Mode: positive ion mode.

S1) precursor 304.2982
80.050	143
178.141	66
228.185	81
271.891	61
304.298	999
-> Ion formula C21H38N+; adduct and structure open. A better scan would help confirm this. RT 8.8 min.

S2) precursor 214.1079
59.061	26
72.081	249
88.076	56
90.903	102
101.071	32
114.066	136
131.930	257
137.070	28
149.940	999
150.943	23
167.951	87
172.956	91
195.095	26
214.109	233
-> Fragments with one fitting formula: 88.076 C4H10NO+, 72.081 C4H10N+. RT 9.2 min.

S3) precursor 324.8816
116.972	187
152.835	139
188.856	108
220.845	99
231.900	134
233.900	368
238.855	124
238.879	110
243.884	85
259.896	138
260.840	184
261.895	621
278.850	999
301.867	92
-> Likely inorganic or metal-containing ion. RT 11.9 min.

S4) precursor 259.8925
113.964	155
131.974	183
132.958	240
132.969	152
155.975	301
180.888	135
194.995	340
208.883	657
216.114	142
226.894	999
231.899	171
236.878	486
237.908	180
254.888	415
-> Likely inorganic or metal-containing ion. RT 12.1 min.

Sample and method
Organism: Homo sapiens
MS platform: Q Exactive
Sample: clinical group: type 1 diabetes, overweight; method: C18 RP-UHPLC, positive mode, Q Exactive; material: urine
Study: IIN - Seed Urine Data
